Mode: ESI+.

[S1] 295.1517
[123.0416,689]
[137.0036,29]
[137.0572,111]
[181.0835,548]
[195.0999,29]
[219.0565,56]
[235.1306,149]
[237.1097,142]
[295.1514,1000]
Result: Tentative composition C14H24NaO5+. Estimated probability 0.75. Retention time: 5.6 min.
Annotated peaks: 123.0416 = C5H8NaO2+ | 137.0572 = C6H10NaO2+ | 181.0835 = C8H14NaO3+ | 195.0999 = C9H16NaO3+ | 235.1306 = C12H20NaO3+ (C2H4O2 lost) | 237.1097 = C11H18NaO4+ (C3H6O lost) | 295.1514 = precursor

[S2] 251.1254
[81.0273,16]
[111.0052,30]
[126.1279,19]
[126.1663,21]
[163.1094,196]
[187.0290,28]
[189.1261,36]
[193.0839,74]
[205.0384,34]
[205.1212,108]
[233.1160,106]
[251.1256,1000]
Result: Ion C12H20NaO4+, likely [M+Na]+ of C12H20O4; structure open. This scan alone may not settle the call. Estimated probability 0.75. Retention time: 5.3 min.
Annotated peaks: 111.0052 = C3H4NaO3+ | 163.1094 = C9H16NaO+ (C3H4O3 lost) | 193.0839 = C9H14NaO3+ (C3H6O lost) | 233.1160 = C12H18NaO3+ (H2O lost) | 251.1256 = precursor

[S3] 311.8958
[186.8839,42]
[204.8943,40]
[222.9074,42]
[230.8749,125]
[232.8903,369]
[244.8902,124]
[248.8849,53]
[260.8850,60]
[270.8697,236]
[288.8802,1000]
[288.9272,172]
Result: Reads as inorganic or metal-containing ion. Estimated probability 0.80. Retention time: 0.6 min.

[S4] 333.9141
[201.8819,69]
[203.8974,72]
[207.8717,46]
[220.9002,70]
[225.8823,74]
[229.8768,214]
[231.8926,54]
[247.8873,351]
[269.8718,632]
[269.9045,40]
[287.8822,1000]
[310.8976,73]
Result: Reads as inorganic or metal-containing ion. Estimated probability 0.80. Retention time: 0.6 min.

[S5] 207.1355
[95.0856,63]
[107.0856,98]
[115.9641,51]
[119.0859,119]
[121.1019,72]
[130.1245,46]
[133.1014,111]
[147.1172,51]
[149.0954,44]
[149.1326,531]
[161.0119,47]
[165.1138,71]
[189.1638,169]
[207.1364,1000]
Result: Ion C11H20NaO2+, likely [M+Na]+ of C11H20O2; structure open. This ion alone may not settle the call. Estimated probability 0.83. Retention time: 7.4 min.
Annotated peaks: 95.0856 = C7H11+ | 107.0856 = C8H11+ | 119.0859 = C9H11+ (C2H9NaO2 lost) | 121.1019 = C9H13+ (C2H7NaO2 lost) | 133.1014 = C10H13+ (CH7NaO2 lost) | 147.1172 = C11H15+ (H5NaO2 lost) | 149.1326 = C11H17+ (H3NaO2 lost) | 207.1364 = precursor

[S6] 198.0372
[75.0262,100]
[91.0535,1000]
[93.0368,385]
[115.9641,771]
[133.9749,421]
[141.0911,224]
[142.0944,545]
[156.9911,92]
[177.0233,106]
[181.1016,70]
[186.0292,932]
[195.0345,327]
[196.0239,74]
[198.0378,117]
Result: No formula scored well. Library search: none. Retention time: 10.0 min.

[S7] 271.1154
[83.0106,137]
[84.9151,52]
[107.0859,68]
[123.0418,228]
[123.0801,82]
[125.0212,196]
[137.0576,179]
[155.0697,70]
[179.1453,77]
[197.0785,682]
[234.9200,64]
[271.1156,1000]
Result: Tentative composition C11H20NaO6+. Estimated probability 0.52. Retention time: 4.9 min.
Annotated peaks: 83.0106 = C2H4NaO2+ | 107.0859 = C8H11+ | 123.0418 = C5H8NaO2+ | 123.0801 = C8H11O+ | 125.0212 = C4H6NaO3+ | 137.0576 = C6H10NaO2+ | 155.0697 = C8H11O3+ | 197.0785 = C8H14NaO4+ (C3H6O2 lost) | 271.1156 = precursor

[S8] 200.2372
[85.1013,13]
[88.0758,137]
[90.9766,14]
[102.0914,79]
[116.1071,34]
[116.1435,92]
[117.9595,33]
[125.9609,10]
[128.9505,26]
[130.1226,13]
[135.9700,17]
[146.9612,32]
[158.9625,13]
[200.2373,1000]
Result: Composition C13H30N+; not identified further. Retention time: 10.1 min.

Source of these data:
Source given for the study: environmental samples
Mass spectrometer: Q Exactive
Preparation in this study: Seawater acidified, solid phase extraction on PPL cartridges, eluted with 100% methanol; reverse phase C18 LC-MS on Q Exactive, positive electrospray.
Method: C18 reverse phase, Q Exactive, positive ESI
Extract: solid phase extraction (PPL), methanol
Setting: oxycline
Material: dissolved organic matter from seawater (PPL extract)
Project: Lab ETNP 2017 and 2018
Accession: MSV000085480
